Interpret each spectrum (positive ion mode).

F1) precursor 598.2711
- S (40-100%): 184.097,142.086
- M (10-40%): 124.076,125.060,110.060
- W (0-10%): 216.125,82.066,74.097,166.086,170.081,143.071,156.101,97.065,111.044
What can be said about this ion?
Best ion formula, uncertain: C25H44NO15+. Confidence 0.54. RT = 163 s.
Peaks:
  216.125 = C10H18NO4+
  184.097 = C9H14NO3+
  170.081 = C8H12NO3+
  166.086 = C9H12NO2+
  142.086 = C7H12NO2+
  125.060 = C7H9O2+
  124.076 = C7H10NO+
  110.060 = C6H8NO+
  82.066 = C5H8N+
  74.097 = C4H12N+

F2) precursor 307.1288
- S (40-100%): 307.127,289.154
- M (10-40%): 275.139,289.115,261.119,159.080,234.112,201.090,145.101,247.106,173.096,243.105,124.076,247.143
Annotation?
Small ions: 145.101 C11H13+, 124.076 C7H10NO+. RT = 163 s

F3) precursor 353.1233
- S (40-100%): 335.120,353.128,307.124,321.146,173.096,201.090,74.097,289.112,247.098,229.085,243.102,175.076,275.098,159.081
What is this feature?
Best ion formula, uncertain: C17H21O8+. Confidence 0.78. RT = 164 s.
Peaks:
  353.128 = C17H21O8+ (precursor)
  247.098 = C14H15O4+
  243.102 = C15H15O3+
  175.076 = C11H11O2+
  173.096 = C12H13O+
  159.081 = C11H11O+

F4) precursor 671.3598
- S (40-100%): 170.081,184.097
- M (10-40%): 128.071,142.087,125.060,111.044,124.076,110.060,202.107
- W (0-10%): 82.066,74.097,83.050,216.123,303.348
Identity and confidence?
Small ions: 170.081 C8H12NO3+, 142.087 C7H12NO2+, 128.071 C6H10NO2+, 125.060 C7H9O2+, 124.076 C7H10NO+, 111.044 C6H7O2+, 110.060 C6H8NO+, 83.050 C5H7O+, 82.066 C5H8N+, 74.097 C4H12N+. RT = 166 s

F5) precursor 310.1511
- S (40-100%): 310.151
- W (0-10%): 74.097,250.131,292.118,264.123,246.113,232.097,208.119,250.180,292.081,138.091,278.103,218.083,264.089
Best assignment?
Neutral losses: C2H4O2 to 250.131. Small ions: 74.097 C4H12N+. RT = 166 s

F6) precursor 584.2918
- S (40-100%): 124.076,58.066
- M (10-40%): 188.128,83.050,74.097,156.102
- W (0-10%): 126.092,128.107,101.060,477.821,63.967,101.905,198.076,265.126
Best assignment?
Small ions: 156.102 C8H14NO2+, 128.107 C7H14NO+, 126.092 C7H12NO+, 124.076 C7H10NO+, 101.060 C5H9O2+, 83.050 C5H7O+, 74.097 C4H12N+. RT = 168 s

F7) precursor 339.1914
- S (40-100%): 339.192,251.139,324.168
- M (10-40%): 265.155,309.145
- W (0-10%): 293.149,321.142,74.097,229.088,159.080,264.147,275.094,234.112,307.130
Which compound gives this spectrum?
Best ion formula, uncertain: C17H27N2O5+. A better scan would help confirm this. Confidence 0.77. RT = 168 s.
Peaks:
  339.192 = C17H27N2O5+ (precursor)
  324.168 = C16H24N2O5+•
  309.145 = C15H21N2O5+ loss of C2H6
  265.155 = C14H21N2O3+ loss of C3H6O2
  251.139 = C13H19N2O3+ loss of C4H8O2
  234.112 = C13H16NO3+
  159.080 = C11H11O+
  74.097 = C4H12N+

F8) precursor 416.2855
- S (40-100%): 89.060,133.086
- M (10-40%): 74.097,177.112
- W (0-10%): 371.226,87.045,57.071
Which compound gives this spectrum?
Ion C18H42NO9+, likely [M+NH4]+ of C18H38O9; structure open. Confidence 0.82. RT = 168 s.
Peaks:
  177.112 = C8H17O4+
  133.086 = C6H13O3+
  89.060 = C4H9O2+
  87.045 = C4H7O2+
Possible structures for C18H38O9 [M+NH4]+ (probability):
  3,6,9,12,15,18,21,24-octaoxahexacosan-1-ol, CCOCCOCCOCCOCCOCCOCCOCCOCCO 41%
  none of these 59%

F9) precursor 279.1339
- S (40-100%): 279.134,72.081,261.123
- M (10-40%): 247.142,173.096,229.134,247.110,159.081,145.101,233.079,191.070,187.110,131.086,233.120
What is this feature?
Best ion formula, uncertain: C14H19N2O4+. A better scan would help confirm this. Confidence 0.81. RT = 169 s.
Peaks:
  279.134 = C14H19N2O4+ (precursor)
  191.070 = C11H11O3+ loss of C3H8N2O
  173.096 = C12H13O+
  159.081 = C11H11O+
  145.101 = C11H13+
  131.086 = C10H11+
  72.081 = C4H10N+

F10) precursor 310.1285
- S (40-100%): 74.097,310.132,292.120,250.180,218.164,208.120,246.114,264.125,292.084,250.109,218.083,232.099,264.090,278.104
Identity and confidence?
Best ion formula, uncertain: C15H20NO6+. RT = 170 s

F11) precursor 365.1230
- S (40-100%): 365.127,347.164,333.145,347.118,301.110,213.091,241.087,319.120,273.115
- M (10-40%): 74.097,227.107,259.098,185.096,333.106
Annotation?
Best ion formula, uncertain: C18H21O8+. Confidence 0.65. RT = 170 s.
Peaks:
  365.127 = C18H21O8+ (precursor)
  259.098 = C15H15O4+
  241.087 = C15H13O3+
  227.107 = C15H15O2+
  213.091 = C14H13O2+
  185.096 = C13H13O+

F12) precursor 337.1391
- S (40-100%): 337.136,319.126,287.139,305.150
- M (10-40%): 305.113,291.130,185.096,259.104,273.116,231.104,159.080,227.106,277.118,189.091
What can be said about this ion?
Neutral losses: CH4O to 305.113, C2H4O2 to 277.118. RT = 170 s

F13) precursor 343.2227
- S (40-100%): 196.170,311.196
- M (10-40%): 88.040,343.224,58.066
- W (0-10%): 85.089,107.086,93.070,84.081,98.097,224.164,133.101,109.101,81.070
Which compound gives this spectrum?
Neutral losses: CH4O to 311.196. Small ions: 107.086 C8H11+, 88.040 C3H6NO2+, 58.066 C3H8N+. RT = 171 s

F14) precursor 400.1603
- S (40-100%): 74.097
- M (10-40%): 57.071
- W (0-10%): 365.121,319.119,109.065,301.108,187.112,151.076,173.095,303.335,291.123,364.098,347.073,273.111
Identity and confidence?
Best ion formula, uncertain: C18H26NO9+. Confidence 0.73. RT = 172 s.
Peaks:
  319.119 = C17H19O6+ loss of CH7NO3
  301.108 = C17H17O5+ loss of CH9NO4
  187.112 = C13H15O+
  151.076 = C9H11O2+
  109.065 = C7H9O+
  74.097 = C4H12N+
  57.071 = C4H9+

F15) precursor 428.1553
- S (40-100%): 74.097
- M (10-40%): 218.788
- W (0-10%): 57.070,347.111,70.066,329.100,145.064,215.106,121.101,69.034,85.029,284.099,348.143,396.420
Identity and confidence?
Small ions: 74.097 C4H12N+, 70.066 C4H8N+, 57.070 C4H9+. RT = 173 s

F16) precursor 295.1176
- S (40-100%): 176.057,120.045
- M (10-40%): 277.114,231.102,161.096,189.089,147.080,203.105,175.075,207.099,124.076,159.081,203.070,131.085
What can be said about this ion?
Ion C15H19O6+, likely [M+H]+ of C15H18O6; structure open. Confidence 0.96. RT = 174 s.
Peaks:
  231.102 = C14H15O3+ loss of CH2O2 + H2O
  203.070 = C12H11O3+ loss of C3H8O3
  161.096 = C11H13O+
  159.081 = C11H11O+
  147.080 = C10H11O+
  131.085 = C10H11+

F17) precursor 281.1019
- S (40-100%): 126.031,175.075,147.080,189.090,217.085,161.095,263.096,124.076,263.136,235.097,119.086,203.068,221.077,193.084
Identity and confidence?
Ion C14H17O6+, likely [M+H]+ of C14H16O6; structure open. A better scan would help confirm this. Confidence 0.75. RT = 175 s.
Peaks:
  235.097 = C13H15O4+ loss of CH2O2
  147.080 = C10H11O+
  126.031 = C6H6O3+•
  119.086 = C9H11+

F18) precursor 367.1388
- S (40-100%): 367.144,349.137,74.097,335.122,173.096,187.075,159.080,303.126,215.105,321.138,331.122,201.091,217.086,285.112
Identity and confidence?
Ion C18H23O8+, likely [M+H]+ of C18H22O8; structure open. Confidence 0.92. RT = 176 s.
Peaks:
  367.144 = C18H23O8+ (precursor)
  285.112 = C17H17O4+ loss of CH6O4
  217.086 = C13H13O3+
  201.091 = C13H13O2+
  187.075 = C12H11O2+
  173.096 = C12H13O+
  159.080 = C11H11O+

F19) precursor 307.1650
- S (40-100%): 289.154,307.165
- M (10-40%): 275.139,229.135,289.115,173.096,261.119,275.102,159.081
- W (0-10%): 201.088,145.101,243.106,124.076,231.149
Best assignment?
Ion C16H23N2O4+, likely [M+H]+ of C16H22N2O4; structure open. RT = 176 s

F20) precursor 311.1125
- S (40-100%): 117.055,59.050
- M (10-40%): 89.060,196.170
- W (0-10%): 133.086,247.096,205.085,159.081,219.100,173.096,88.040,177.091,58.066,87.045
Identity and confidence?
Ion C15H19O7+, likely [M+H]+ of C15H18O7; structure open. Confidence 0.79. RT = 176 s.
Peaks:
  247.096 = C14H15O4+ loss of CH2O2 + H2O
  177.091 = C11H13O2+
  173.096 = C12H13O+
  159.081 = C11H11O+
  133.086 = C6H13O3+
  117.055 = C5H9O3+
  89.060 = C4H9O2+
  87.045 = C4H7O2+
  59.050 = C3H7O+

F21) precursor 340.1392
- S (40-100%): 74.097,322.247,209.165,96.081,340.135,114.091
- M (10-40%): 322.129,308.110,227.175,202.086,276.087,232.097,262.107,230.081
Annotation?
Best ion formula, uncertain: C16H22NO7+. Confidence 0.83. RT = 180 s.
Peaks:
  322.129 = C16H20NO6+ loss of H2O
  276.087 = C14H14NO5+ loss of C2H8O2
  262.107 = C14H16NO4+ loss of C2H6O3
  232.097 = C13H14NO3+
  230.081 = C13H12NO3+
  114.091 = C6H12NO+
  96.081 = C6H10N+
  74.097 = C4H12N+

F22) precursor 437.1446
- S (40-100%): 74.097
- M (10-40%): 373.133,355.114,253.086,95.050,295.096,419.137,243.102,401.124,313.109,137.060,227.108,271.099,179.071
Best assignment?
Best ion formula, uncertain: C21H25O10+. RT = 181 s

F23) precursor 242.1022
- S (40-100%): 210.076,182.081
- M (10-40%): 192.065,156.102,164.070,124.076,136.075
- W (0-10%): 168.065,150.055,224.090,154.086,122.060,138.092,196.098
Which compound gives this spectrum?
Ion C11H16NO5+, likely [M+H]+ of C11H15NO5; structure open. Confidence 0.87. RT = 181 s.
Peaks:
  210.076 = C10H12NO4+ loss of CH4O
  196.098 = C10H14NO3+ loss of CH2O2
  192.065 = C10H10NO3+ loss of CH6O2
  182.081 = C9H12NO3+ loss of C2H4O2
  164.070 = C9H10NO2+ loss of C2H6O3
  156.102 = C8H14NO2+ loss of C3H2O3
  154.086 = C8H12NO2+ loss of C3H4O3
  150.055 = C8H8NO2+ loss of C3H8O3
  138.092 = C8H12NO+
  136.075 = C8H10NO+
  124.076 = C7H10NO+
  122.060 = C7H8NO+

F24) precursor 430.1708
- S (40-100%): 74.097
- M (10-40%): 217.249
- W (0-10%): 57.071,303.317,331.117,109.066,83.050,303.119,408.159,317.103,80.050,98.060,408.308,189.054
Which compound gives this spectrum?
Best ion formula, uncertain: C19H28NO10+. Confidence 0.50. RT = 182 s.
Peaks:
  57.071 = C4H9+

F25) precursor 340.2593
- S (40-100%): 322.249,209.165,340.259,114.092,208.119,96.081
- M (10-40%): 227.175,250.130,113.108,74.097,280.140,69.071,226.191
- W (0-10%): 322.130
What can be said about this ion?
Ion C18H34N3O3+, likely [M+H]+ of C18H33N3O3; structure open. Confidence 0.79. RT = 182 s.
Peaks:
  340.259 = C18H34N3O3+ (precursor)
  227.175 = C12H23N2O2+
  226.191 = C12H24N3O+
  209.165 = C12H21N2O+
  114.092 = C6H12NO+
  113.108 = C6H13N2+
  96.081 = C6H10N+
  74.097 = C4H12N+
  69.071 = C5H9+
Possible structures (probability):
  O=C1CCCCCNC(=O)CCCCCNC(=O)CCCCCN1 as [M+H]+ 19%
  6-[6-(6-aminohexanoylamino)hexanoylamino]hexanoic acid, NCCCCCC(=O)NCCCCCC(=O)NCCCCCC(=O)O as [M+H-H2O]+ 12%
  none of these 69%

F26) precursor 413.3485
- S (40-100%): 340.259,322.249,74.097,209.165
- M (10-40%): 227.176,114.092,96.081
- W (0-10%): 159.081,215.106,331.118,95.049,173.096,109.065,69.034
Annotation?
Small ions: 114.092 C6H12NO+, 109.065 C7H9O+, 96.081 C6H10N+, 95.049 C6H7O+, 74.097 C4H12N+, 69.034 C4H5O+. RT = 183 s

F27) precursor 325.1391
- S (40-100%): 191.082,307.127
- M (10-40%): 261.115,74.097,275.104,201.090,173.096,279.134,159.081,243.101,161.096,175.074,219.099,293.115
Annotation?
Best ion formula, uncertain: C15H21N2O6+. Confidence 0.57. RT = 183 s.
Peaks:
  279.134 = C14H19N2O4+ loss of CH2O2
  275.104 = C14H15N2O4+ loss of CH6O2
  219.099 = C8H15N2O5+
  191.082 = C10H11N2O2+
  173.096 = C12H13O+
  159.081 = C11H11O+
  74.097 = C4H12N+

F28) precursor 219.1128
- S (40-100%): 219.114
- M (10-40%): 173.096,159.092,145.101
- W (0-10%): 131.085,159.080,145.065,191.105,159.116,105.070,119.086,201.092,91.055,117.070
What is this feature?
Ion C12H15N2O2+, likely [M+H]+ of C12H14N2O2; structure open. Confidence 0.89. RT = 183 s.
Peaks:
  219.114 = C12H15N2O2+ (precursor)
  159.092 = C10H11N2+ loss of C2H4O2
  159.080 = C11H11O+ loss of CH4N2O
  145.101 = C11H13+ loss of CH2N2O2
  145.065 = C10H9O+ loss of C2H6N2O
  131.085 = C10H11+ loss of C2H4N2O2
  119.086 = C9H11+
  117.070 = C9H9+
  105.070 = C8H9+
  91.055 = C7H7+

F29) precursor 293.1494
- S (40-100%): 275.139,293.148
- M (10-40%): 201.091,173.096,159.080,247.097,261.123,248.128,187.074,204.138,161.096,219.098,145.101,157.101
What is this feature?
Ranked ion formulas (unconfirmed): C15H21N2O4+ 0.92. If right, neutral C15H20N2O4, [M+H]+. Under C15H21N2O4+: fragments: 275.139 C15H19N2O3+, 248.128 C14H18NO3+, 247.097 C14H15O4+, 204.138 C13H18NO+, 201.091 C13H13O2+, 173.096 C12H13O+, 161.096 C11H13O+, 159.080 C11H11O+, 157.101 C12H13+, 145.101 C11H13+. Neutral losses: H2O to 275.139, CH4O to 261.123, CH3NO to 248.128. RT = 184 s

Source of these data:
Source given for the study: environmental samples
Mass spectrometer: Q Exactive HF
Preparation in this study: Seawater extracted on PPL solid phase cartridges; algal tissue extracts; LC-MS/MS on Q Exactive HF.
Material: seawater dissolved organic matter
Setting: kelp forest site 1
Extract: PPL solid phase extraction
Water position: Mid_water
Data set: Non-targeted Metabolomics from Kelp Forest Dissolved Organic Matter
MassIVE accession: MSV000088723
